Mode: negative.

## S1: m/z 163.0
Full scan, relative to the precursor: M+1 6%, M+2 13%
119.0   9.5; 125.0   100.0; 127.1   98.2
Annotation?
Best ion formula, uncertain: C6H3Cl2O-. What was isolated is the M+2 isotope of that ion. Observed at 38.4 min. CE 35.

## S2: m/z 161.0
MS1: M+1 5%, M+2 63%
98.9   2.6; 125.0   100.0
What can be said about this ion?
Best ion formula, uncertain: C6H3Cl2O-. A better scan would help confirm this. Observed at 41.3 min. CE 35.

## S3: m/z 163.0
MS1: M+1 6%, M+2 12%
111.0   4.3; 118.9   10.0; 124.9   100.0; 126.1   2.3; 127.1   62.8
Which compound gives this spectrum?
Best ion formula, uncertain: C6H3Cl2O-. What was isolated is the M+2 isotope of that ion. Observed at 41.4 min. CE 35.

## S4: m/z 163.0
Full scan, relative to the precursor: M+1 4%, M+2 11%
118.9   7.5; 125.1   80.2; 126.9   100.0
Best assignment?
Best ion formula, uncertain: C6H3Cl2O-. What was isolated is the M+2 isotope of that ion. Observed at 44.4 min. CE 35.

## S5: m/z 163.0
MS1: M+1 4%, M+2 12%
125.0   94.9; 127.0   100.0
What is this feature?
Best ion formula, uncertain: C6H3Cl2O-. What was isolated is the M+2 isotope of that ion. Observed at 45.8 min. CE 35.

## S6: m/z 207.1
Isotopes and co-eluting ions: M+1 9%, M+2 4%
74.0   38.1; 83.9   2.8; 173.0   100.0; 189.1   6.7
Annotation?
Best ion formula, uncertain: C10H11N2OS-. May be an in-source fragment. Observed at 47.3 min. CE 35.

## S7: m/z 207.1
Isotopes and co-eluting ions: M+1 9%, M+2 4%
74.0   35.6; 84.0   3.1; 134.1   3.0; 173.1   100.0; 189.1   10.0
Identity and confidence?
Best ion formula, uncertain: C10H11N2OS-. May be an in-source fragment. Observed at 48.3 min. CE 35.

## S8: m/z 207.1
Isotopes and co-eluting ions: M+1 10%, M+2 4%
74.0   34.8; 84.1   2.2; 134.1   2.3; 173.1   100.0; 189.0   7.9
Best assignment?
Best ion formula, uncertain: C10H11N2OS-. May be an in-source fragment. Observed at 51.1 min. CE 35.

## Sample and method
Listed for the study as a whole: Jatropha curcas, blank sample
Acquired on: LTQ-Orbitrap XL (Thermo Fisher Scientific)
Run details: organism: Jatropha curcas; tissue: fruit; dev stage: stage 1 (female flower-buds)
Study: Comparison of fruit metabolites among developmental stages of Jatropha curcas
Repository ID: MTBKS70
